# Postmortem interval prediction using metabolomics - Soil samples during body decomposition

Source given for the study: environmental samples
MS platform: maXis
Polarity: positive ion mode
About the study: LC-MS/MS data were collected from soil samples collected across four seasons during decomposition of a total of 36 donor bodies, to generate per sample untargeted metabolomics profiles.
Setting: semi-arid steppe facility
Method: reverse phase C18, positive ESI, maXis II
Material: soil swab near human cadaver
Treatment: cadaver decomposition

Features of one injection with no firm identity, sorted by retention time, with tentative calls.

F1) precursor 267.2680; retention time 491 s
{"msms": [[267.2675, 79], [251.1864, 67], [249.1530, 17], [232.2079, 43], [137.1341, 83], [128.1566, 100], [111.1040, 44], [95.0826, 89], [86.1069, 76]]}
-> Ion formula probably C18H35O+. A better scan would help confirm this.

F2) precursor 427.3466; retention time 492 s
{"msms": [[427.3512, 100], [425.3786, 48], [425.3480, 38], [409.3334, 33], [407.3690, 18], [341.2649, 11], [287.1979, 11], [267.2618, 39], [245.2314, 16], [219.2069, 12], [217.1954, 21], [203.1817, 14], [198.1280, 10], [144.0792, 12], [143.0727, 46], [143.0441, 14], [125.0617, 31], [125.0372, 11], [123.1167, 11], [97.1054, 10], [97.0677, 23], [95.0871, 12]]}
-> Small ions: 95.0871 C7H11+. No confident formula. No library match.

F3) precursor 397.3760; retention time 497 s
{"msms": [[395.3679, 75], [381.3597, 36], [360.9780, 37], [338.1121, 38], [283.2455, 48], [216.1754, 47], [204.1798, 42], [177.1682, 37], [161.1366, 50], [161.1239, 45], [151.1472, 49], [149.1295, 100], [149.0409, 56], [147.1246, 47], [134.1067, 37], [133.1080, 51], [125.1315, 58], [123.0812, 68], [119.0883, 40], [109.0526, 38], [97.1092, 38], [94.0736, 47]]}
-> Small ions: 147.1246 C5H15N4O+, 125.1315 C9H17+. No confident formula. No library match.

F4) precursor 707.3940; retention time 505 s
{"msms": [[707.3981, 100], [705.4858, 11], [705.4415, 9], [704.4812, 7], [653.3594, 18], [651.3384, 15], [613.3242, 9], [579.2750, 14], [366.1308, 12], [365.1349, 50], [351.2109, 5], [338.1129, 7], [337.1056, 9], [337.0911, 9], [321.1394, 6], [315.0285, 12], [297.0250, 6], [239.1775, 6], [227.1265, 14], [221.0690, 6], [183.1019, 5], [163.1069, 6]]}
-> Neutral losses: 3 H2O to 653.3594, C4H8 to 651.3384. No confident formula. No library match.

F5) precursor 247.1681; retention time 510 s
{"msms": [[247.1656, 19, "precursor"], [232.8150, 6], [206.1422, 22, "C10H16N5+ (C2H3N lost)"], [165.1127, 15, "C8H13N4+ (C4H6N2 lost)"], [148.0861, 16, "C8H10N3+ (C4H9N3 lost)"], [124.0851, 100, "C6H10N3+ (C6H9N3 lost)"]]}
-> Ion formula probably C12H19N6+. A better scan would help confirm this.

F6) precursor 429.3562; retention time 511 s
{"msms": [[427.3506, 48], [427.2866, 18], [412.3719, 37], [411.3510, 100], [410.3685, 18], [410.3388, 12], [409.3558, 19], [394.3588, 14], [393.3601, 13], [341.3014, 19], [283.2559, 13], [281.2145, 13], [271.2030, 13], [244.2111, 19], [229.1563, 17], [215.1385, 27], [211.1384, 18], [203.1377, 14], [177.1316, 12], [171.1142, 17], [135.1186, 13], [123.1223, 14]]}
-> Small ions: 135.1186 C10H15+. No confident formula. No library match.

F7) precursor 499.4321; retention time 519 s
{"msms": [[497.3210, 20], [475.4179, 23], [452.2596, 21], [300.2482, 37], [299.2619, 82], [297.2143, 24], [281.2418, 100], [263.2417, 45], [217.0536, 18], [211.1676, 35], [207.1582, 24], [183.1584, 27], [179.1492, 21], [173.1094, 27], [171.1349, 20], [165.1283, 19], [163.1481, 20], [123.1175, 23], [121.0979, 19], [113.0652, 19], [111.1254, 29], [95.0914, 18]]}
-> Small ions: 123.1175 C9H15+. No confident formula. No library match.

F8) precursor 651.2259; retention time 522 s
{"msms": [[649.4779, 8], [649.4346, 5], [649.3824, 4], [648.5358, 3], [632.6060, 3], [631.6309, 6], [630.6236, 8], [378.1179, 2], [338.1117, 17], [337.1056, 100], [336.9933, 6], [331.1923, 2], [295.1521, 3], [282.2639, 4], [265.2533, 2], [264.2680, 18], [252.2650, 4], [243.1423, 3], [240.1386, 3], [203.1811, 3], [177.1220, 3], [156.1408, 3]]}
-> Ion formula probably C36H36NaO10+. A better scan would help confirm this.

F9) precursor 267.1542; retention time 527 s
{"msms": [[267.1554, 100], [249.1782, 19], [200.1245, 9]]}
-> Ion formula probably C13H24NaO4+. A better scan would help confirm this.

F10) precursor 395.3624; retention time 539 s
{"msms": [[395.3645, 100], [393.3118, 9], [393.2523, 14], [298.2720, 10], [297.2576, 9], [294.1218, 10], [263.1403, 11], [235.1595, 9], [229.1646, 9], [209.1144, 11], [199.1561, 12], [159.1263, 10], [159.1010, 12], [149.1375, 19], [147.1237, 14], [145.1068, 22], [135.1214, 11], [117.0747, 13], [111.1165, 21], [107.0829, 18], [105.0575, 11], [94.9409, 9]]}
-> Small ions: 147.1237 C5H15N4O+, 111.1165 C8H15+. No confident formula. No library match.

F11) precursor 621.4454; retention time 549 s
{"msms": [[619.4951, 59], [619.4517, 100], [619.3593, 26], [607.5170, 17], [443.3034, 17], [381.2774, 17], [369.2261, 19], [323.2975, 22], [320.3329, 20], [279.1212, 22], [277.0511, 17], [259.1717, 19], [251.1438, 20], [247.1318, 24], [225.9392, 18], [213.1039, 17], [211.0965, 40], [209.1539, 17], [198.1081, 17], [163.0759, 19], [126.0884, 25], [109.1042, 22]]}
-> Ion formula probably C38H62NaO5+. Another ion of the same compound would help confirm this.

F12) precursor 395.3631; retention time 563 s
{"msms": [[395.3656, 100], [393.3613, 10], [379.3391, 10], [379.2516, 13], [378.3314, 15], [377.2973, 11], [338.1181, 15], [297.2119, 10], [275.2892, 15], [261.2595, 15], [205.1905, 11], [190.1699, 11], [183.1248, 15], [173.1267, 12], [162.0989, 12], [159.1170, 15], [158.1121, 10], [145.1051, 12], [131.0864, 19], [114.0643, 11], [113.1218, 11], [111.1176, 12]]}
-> Ion formula probably C29H47+. A better scan would help confirm this.

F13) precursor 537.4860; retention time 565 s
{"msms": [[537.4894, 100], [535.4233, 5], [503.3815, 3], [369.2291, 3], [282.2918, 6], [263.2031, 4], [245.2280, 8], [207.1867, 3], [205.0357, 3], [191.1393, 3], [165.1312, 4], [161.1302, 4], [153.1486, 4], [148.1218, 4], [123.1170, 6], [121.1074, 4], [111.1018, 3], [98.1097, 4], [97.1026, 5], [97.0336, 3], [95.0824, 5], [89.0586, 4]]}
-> Ion formula probably C34H65O4+. Another ion of the same compound would help confirm this.

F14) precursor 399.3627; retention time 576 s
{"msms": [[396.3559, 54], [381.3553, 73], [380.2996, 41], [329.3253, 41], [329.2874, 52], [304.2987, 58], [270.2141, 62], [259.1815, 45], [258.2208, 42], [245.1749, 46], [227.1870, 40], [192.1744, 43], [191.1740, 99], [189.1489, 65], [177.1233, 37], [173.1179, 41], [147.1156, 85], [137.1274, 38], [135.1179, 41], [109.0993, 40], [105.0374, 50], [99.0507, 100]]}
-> Neutral losses: H2O to 381.3553. Small ions: 135.1179 C10H15+. No confident formula. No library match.

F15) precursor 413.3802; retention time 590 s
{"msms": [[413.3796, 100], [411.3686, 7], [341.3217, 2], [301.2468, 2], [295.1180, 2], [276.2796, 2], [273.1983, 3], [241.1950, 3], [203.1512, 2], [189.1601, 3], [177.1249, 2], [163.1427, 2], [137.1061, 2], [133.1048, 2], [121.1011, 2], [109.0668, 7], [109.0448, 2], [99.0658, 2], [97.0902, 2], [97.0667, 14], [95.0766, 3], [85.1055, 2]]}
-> Ion formula probably C29H49O+. A better scan would help confirm this.

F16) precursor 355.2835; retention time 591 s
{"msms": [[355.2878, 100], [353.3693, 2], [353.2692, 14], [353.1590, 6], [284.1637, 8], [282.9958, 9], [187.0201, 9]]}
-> Ion formula probably C21H39O4+.
